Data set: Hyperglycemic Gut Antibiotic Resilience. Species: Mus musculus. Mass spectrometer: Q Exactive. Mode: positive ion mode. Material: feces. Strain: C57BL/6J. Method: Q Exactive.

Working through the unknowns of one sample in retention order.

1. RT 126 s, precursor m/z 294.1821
294.1814 100 precursor
84.0808 96 C5H10N+
130.0864 26 C6H12NO2+
123.0918 22 C7H11N2+
126.0915 12 C7H12NO+
85.0648 11 C5H9O+
86.0963 10 C5H12N+
60.0446 10 C2H6NO+
67.0544 9 C5H7+
70.0651 5 C4H8N+
138.0555 5 C7H8NO2+
74.0237 5 C2H4NO2+
82.0650 5 C5H8N+
88.0394 4 C3H6NO2+
81.0335 4 C5H5O+
248.1303 4
172.0970 3
262.1464 3
180.0659 3
120.0813 3
69.0333 3
Call: Tentative composition C15H24N3O3+. Likely class: Carboxylic acids and derivatives. (p = 0.71).
Ranked candidates for C15H24N3O3 [M]+: CC(=O)NC(CCCC[n+]1ccc(N(C)C)cc1)C(=O)O (in silico) (14%); none of these (86%)

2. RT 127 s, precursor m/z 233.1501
74.0601 100 C3H8NO+
86.0965 23 C5H12N+
56.0498 17 C3H6N+
132.1018 16 C6H14NO2+
233.1477 14 precursor
187.1445 9 C9H19N2O2+ (loss of CH2O2)
148.1122 9
58.0655 6 C3H8N+
215.1389 6 C10H19N2O3+ (loss of H2O)
72.0810 4
84.0443 3
70.0652 3
Call: Likely formula C10H20N2O4 ([M+H]+, ion C10H21N2O4+). Likely class: Carboxylic acids and derivatives. (p = 0.99).
Ranked candidates for C10H20N2O4 [M+H]+: Threonylleucine, CC(C)CC(NC(=O)C(N)C(C)O)C(=O)O (30%); Thr-Ile, CCC(C)C(NC(=O)C(N)C(C)O)C(=O)O (10%); none of these (60%)

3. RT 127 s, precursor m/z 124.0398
124.0395 100 precursor
112.0394 26
96.0445 22 C5H6NO+ (loss of CO)
80.0494 4 C5H6N+ (loss of CO2)
68.0497 3 C4H6N+ (loss of C2O2)
96.0812 3
69.0334 2 C4H5O+ (loss of C2HNO)
82.0652 2
81.0527 2
71.9231 2
97.0396 2
83.0753 2
Call: Likely formula C6H5NO2 ([M+H]+, ion C6H6NO2+). (p = 0.78)

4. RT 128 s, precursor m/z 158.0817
70.0652 100 C4H8N+ pyrrolinium (proline/pyrrolidine immonium)
112.0758 50 C6H10NO+ (loss of CH2O2)
116.0707 23 C5H10NO2+ (loss of C2H2O)
158.0815 6 precursor
140.0707 5 C7H10NO2+ (loss of H2O)
Call: Likely N-acetylproline, CC(=O)N1CCCC1C(=O)O (C7H11NO3, [M+H]+). Likely class: Carboxylic acids and derivatives. (p = 0.83).
Ranked candidates for C7H11NO3 [M+H]+: N-acetylproline, CC(=O)N1CCCC1C(=O)O (83%); none of these (17%)

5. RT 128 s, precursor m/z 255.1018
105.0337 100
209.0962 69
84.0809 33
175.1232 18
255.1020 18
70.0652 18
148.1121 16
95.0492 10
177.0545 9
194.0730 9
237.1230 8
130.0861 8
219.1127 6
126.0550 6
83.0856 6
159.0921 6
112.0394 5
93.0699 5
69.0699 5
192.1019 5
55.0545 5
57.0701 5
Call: Neutral losses: CH2O2 to 209.0962. By mass alone: 159.0921 C10H11N2+, 148.1121 C10H14N+, 95.0492 C6H7O+, 93.0699 C7H9+, 84.0809 C5H10N+, 83.0856 C6H11+, 70.0652 C4H8N+, 69.0699 C5H9+. Tentative formulas, best first: C8H19N2O5S+ (score 0.11, explains 71%). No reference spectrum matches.

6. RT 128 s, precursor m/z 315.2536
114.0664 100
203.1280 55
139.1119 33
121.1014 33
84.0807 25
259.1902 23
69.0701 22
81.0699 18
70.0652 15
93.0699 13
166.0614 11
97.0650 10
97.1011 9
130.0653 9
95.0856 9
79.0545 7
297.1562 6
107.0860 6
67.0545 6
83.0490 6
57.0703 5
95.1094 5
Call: Neutral losses: C4H8 to 259.1902. By mass alone: 139.1119 C9H15O+, 130.0653 C9H8N+, 114.0664 C4H8N3O+, 107.0860 C8H11+, 97.1011 C7H13+, 97.0650 C6H9O+, 95.0856 C7H11+, 93.0699 C7H9+, 84.0807 C5H10N+, 83.0490 C5H7O+, 81.0699 C6H9+, 79.0545 C6H7+, 70.0652 C4H8N+, 69.0701 C5H9+, 67.0545 C5H7+, 57.0703 C4H9+. No formula scored well. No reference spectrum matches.

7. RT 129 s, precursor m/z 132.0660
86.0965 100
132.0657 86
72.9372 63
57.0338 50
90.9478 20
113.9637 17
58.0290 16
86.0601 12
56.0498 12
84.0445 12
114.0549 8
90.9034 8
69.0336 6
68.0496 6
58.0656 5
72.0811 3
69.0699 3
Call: Likely formula C5H9NO3 ([M+H]+, ion C5H10NO3+). Some main peaks are unassigned, so the spectrum may be mixed.

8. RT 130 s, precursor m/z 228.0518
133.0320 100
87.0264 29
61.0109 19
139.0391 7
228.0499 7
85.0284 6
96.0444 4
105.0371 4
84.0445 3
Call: Tentative composition C9H10NO6+. A better scan would help confirm this. Some main peaks are unassigned, so the spectrum may be mixed.

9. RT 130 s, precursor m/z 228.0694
133.0319 100 C5H9O2S+ (loss of C5H5NO)
87.0264 32 C4H7S+
228.0693 21 precursor
61.0109 20 C2H5S+
139.0391 7 C7H7O3+ (loss of C3H7NS)
85.0284 6 C4H5O2+
96.0445 4 C5H6NO+
154.0499 3
105.0369 3
84.0445 3
Call: Tentative composition C10H14NO3S+. (p = 0.83)

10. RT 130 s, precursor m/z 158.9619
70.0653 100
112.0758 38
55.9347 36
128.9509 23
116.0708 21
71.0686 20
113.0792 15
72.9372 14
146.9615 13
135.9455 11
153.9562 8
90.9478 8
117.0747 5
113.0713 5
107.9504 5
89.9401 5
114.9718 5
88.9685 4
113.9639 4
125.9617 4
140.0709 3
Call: Reads as iron adduct ion (FeC3H5NO3+). (p = 0.97)

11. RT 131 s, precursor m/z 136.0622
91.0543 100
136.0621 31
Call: The ion is C5H6N5+. Some main peaks are unassigned, so the spectrum may be mixed.

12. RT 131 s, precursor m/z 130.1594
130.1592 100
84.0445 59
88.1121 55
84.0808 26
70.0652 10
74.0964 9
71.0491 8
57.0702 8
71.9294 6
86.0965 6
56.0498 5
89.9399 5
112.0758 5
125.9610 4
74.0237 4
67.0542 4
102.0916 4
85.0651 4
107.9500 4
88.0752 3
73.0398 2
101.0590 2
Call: Tentative composition C8H20N+.

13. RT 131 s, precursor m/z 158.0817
70.0652 100 C4H8N+ pyrrolinium (proline/pyrrolidine immonium)
112.0758 50 C6H10NO+ (loss of CH2O2)
116.0708 22 C5H10NO2+ (loss of C2H2O)
158.0816 7 precursor
140.0708 5 C7H10NO2+ (loss of H2O)
55.9347 3
Call: Likely N-acetylproline, CC(=O)N1CCCC1C(=O)O (C7H11NO3, [M+H]+). Likely class: Carboxylic acids and derivatives. (p = 0.84).
Ranked candidates for C7H11NO3 [M+H]+: N-acetylproline, CC(=O)N1CCCC1C(=O)O (84%); none of these (16%)

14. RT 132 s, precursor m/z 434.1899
434.1891 100 precursor
127.0868 29 C6H11N2O+
72.0808 27 C4H10N+
169.0975 24 C8H13N2O2+
201.0698 16
112.0394 12 C5H6NO2+
84.0809 12 C5H10N+
70.0651 11 C4H8N+
112.1124 8 C7H14N+
323.1565 8 C12H27N4O2S2+
159.0584 6 C6H11N2OS+
240.1710 5 C12H22N3O2+
110.0962 5 C7H12N+
149.0236 5 C8H5O3+
71.0857 5 C5H11+
146.0270 4 C5H8NO2S+
58.0653 4 C3H8N+
306.1313 4 C12H24N3O2S2+
68.0495 3 C4H6N+
57.0702 3 C4H9+
98.0960 3 C6H12N+
151.0869 3 C8H11N2O+
Call: Tentative composition C17H32N5O4S2+. (p = 0.64)

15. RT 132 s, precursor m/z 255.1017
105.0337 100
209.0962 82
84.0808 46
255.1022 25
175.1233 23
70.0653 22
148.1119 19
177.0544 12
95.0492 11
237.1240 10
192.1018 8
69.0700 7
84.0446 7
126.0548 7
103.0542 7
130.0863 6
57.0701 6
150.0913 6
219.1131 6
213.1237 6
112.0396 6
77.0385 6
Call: Neutral losses: CH2O2 to 209.0962, C6H6 to 177.0544. By mass alone: 148.1119 C10H14N+, 130.0863 C6H12NO2+, 103.0542 C8H7+, 95.0492 C6H7O+, 84.0808 C5H10N+, 84.0446 C4H6NO+, 77.0385 C6H5+, 70.0653 C4H8N+, 69.0700 C5H9+, 57.0701 C4H9+. Tentative formulas, best first: C8H19N2O5S+ (score 0.14, explains 67%). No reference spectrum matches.

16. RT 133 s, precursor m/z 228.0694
133.0320 100 C5H9O2S+ (loss of C5H5NO)
87.0265 33 C4H7S+
61.0109 20 C2H5S+
228.0694 19 precursor
139.0392 13 C7H7O3+ (loss of C3H7NS)
84.0446 6 C4H6NO+
154.0502 6 C7H8NO3+ (loss of C3H6S)
96.0448 5 C5H6NO+
85.0286 5 C4H5O2+
105.0375 4 C4H9OS+
138.0552 3
182.0454 3
Call: Tentative composition C10H14NO3S+. (p = 0.83)

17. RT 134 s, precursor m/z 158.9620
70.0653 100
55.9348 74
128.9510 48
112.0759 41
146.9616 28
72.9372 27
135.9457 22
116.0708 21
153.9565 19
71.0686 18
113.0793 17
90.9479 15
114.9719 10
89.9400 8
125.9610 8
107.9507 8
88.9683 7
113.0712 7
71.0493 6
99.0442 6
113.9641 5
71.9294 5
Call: Reads as iron adduct ion (FeC3H5NO3+). (p = 0.97)

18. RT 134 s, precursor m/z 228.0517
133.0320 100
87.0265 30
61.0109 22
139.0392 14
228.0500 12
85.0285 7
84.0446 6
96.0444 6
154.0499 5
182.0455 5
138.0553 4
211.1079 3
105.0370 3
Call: Tentative composition C9H10NO6+. A better scan would help confirm this. Some main peaks are unassigned, so the spectrum may be mixed.

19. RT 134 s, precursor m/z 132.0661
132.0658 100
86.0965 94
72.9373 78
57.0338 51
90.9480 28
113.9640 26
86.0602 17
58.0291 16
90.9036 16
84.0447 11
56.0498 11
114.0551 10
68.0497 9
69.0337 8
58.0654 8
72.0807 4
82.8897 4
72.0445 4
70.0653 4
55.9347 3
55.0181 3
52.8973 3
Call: Likely formula C5H9NO3 ([M+H]+, ion C5H10NO3+).

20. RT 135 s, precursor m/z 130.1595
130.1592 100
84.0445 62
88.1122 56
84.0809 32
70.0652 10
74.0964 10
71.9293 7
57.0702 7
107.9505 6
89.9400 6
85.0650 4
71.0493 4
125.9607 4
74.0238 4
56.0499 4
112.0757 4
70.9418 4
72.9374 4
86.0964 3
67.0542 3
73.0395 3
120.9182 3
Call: Tentative composition C8H20N+.

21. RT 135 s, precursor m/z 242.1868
242.1863 100 precursor
225.1599 83 C12H21N2O2+ (loss of NH3)
224.0917 44
84.0809 42 C5H10N+
141.1026 37 C7H13N2O+
86.0964 31 C5H12N+
197.1651 23 C11H21N2O+ (loss of CH3NO)
113.1076 18 C6H13N2+
85.0398 17 C3H5N2O+
70.0653 16 C4H8N+
112.0759 15 C6H10NO+
180.1026 15
113.0347 14 C4H5N2O2+
68.0496 12 C4H6N+
152.1440 11 C10H18N+ (loss of C2H6N2O2)
111.0438 10 C6H7O2+
114.0548 9 C5H8NO2+
162.0912 8
221.9995 6
69.0701 6 C5H9+
196.0957 5
96.0807 5 C6H10N+
Call: Tentative composition C12H24N3O2+. (p = 0.76).
Ranked candidates for C12H23N3O2 [M+H]+: 3-(4-aminobutyl)-6-(2-methylpropyl)piperazine-2,5-dione, CC(C)CC1NC(=O)C(CCCCN)NC1=O (18%); 3-(4-aminobutyl)-6-[(2S)-butan-2-yl]piperazine-2,5-dione, CCC(C)C1NC(=O)C(CCCCN)NC1=O (in silico) (4%); none of these (78%)

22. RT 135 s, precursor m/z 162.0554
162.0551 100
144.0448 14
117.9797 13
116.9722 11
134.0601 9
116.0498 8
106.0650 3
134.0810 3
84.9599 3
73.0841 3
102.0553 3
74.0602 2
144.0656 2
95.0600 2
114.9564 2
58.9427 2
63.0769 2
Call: Likely formula C9H7NO2 ([M+H]+, ion C9H8NO2+).
